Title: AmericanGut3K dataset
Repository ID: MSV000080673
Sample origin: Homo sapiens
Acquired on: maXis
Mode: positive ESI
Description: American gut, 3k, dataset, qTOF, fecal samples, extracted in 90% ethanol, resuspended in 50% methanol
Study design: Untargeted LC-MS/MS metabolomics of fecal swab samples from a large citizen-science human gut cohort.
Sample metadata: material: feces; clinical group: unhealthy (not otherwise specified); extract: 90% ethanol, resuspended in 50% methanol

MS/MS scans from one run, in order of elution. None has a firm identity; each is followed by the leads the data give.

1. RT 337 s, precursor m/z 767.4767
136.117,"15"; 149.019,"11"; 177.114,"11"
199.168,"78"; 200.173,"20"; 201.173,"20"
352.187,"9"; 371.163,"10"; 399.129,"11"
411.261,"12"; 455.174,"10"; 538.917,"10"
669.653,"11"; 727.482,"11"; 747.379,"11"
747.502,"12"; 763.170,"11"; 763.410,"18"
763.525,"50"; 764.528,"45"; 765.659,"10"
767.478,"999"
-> Ion formula probably C36H72NaO15+. This scan alone may not settle the call.

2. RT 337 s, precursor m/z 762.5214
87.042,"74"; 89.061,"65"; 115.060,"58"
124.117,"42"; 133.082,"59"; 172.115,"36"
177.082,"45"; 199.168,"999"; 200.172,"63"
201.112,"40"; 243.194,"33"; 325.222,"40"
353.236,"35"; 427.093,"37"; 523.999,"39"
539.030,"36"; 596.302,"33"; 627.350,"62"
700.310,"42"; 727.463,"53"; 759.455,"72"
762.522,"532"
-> Tentatively CCCCCCCCCC(=O)OCCOCCOCCOCCOCCOCCOCCOCCOCCOCCOCCOCCOCCO (C36H72O15, [M+NH4]+). This scan alone may not settle the call.
Possible structures for C36H72O15 [M+NH4]+ (probability): CCCCCCCCCC(=O)OCCOCCOCCOCCOCCOCCOCCOCCOCCOCCOCCOCCOCCO: 62% | none of these: 38%
Peaks: m/z 199.168 C12H23O2+ | m/z 201.112 C10H17O4+ | m/z 325.222 C15H33O7+ | m/z 762.522 C36H76NO15+ (precursor)

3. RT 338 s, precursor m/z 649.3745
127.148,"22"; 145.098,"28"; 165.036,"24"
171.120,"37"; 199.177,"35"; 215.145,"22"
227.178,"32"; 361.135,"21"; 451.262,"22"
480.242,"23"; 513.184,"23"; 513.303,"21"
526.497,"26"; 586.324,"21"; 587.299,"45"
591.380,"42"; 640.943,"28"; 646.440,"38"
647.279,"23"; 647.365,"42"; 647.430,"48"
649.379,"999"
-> Ion formula probably C30H58NaO13+. This scan alone may not settle the call.

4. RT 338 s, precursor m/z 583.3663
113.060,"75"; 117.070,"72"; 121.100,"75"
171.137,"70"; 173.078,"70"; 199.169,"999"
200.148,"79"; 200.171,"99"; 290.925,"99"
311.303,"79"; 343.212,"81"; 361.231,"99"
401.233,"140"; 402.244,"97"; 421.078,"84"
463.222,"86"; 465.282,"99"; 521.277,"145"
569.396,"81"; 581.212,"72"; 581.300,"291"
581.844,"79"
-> By mass alone: 121.100 C9H13+, 117.070 C9H9+, 113.060 C6H9O2+. Formula: undetermined. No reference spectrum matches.

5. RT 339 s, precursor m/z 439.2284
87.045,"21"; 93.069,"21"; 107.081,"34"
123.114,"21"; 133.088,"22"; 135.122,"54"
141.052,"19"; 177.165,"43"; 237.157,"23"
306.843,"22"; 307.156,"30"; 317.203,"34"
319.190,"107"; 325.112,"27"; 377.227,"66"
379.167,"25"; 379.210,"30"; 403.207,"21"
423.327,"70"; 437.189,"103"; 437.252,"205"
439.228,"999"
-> Ion formula probably C21H36NaO8+. This scan alone may not settle the call.

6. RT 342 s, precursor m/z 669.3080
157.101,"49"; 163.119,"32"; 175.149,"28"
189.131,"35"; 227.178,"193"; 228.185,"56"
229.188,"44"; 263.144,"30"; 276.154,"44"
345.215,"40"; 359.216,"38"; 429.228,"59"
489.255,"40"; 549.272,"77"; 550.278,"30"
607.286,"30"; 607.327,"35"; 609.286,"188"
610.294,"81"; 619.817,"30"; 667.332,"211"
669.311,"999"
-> Ion formula probably C31H50NaO14+. This scan alone may not settle the call.
Peaks: m/z 157.101 C12H13+ | m/z 227.178 C17H23+ | m/z 263.144 C19H19O+ | m/z 359.216 C20H32NaO4+ | m/z 489.255 C20H41O13+ (C11H9NaO lost) | m/z 609.286 C29H46NaO12+ (C2H4O2 lost) | m/z 669.311 C31H50NaO14+ (precursor)

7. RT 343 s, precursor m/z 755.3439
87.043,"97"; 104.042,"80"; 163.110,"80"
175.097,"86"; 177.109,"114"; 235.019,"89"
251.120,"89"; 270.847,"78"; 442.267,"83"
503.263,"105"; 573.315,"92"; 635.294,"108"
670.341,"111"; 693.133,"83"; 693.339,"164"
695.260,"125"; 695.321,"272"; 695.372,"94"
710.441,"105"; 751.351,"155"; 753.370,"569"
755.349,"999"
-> Ion formula probably C35H56NaO16+. This ion alone may not settle the call.

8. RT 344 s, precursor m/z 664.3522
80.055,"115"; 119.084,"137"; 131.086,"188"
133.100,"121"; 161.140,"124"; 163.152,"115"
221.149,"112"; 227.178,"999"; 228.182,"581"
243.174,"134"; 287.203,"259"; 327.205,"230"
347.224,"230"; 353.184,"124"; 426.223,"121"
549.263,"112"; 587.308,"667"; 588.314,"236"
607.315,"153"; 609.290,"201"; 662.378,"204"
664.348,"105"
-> Ion formula probably C31H54NO14+. This ion alone may not settle the call.
Peaks: m/z 131.086 C10H11+ | m/z 227.178 C17H23+ | m/z 243.174 C17H23O+ | m/z 327.205 C17H29NO5+• | m/z 347.224 C24H29NO+• | m/z 353.184 C18H27NO6+• | m/z 426.223 C22H34O8+• | m/z 587.308 C29H47O12+ (C2H7NO2 lost) | m/z 607.315 C28H49NO13+• | m/z 664.348 C31H54NO14+ (precursor)

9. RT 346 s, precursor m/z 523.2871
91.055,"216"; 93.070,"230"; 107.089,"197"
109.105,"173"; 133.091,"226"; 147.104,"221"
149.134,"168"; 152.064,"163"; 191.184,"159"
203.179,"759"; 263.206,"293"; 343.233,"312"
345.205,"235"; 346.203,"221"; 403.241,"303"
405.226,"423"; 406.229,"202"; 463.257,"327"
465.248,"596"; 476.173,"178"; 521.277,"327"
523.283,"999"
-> Ion formula probably C26H44NaO9+. This scan alone may not settle the call.

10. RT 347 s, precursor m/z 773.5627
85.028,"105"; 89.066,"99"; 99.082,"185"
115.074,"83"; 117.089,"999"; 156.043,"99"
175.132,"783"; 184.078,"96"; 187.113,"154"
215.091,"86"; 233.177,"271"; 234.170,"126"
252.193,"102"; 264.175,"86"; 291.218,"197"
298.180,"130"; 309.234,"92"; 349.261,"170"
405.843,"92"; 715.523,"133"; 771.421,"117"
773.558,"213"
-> Ion formula probably C39H81O14+. This scan alone may not settle the call.

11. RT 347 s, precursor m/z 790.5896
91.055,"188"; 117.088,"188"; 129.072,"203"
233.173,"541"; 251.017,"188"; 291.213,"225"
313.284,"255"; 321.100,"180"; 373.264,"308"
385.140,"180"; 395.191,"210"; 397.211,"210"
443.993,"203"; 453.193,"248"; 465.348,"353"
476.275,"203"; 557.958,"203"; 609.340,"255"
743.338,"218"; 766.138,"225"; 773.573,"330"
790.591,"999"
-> Ion formula probably C39H84NO14+. This scan alone may not settle the call.

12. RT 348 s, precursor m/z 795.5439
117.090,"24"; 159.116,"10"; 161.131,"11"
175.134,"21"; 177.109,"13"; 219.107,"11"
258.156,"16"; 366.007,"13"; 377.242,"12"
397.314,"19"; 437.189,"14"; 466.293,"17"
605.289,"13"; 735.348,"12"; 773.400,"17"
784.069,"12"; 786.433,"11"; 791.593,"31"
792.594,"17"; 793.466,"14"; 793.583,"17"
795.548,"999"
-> Ion formula probably C39H80NaO14+. This ion alone may not settle the call.

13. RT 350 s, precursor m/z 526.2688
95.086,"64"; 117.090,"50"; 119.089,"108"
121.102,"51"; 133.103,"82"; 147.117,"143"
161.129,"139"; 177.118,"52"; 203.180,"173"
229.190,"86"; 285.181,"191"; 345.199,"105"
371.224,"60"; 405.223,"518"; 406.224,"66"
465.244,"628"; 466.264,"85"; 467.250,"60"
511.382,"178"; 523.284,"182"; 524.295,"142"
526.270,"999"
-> By mass alone: 147.117 C11H15+, 95.086 C7H11+. Formula: undetermined. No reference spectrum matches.

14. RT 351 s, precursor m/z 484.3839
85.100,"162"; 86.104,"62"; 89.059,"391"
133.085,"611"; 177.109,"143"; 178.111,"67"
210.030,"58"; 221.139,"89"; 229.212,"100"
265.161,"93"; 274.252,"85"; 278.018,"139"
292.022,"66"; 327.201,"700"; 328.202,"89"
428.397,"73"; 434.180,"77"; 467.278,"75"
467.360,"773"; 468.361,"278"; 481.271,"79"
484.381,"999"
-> Ion formula probably C24H54NO8+. This scan alone may not settle the call.

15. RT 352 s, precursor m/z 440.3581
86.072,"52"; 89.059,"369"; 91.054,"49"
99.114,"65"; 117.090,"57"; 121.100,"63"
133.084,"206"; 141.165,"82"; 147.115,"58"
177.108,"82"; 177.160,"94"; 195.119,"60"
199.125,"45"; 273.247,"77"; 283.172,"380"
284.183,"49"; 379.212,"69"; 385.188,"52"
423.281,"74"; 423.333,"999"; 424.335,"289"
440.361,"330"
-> Ion C22H50NO7+, likely [M+NH4]+ of C22H46O7; structure open. Class: Organooxygen compounds. This scan alone may not settle the call.
Possible structures for C22H46O7 [M+NH4]+ (probability): CCCCCCCCCCOCCOCCOCCOCCOCCOCCO: 37% | CCCCCCCCC(C)OCCOCCOCCOCCOCCOCCO (in silico): 4% | CCCCCC(CCC)COCCOCCOCCOCCOCCOCCO: 4% | none of these: 55%
Peaks: m/z 89.059 C4H9O2+ | m/z 91.054 C7H7+ | m/z 117.090 C6H13O2+ | m/z 423.333 C22H47O7+ (NH3 lost) | m/z 440.361 C22H50NO7+ (precursor)
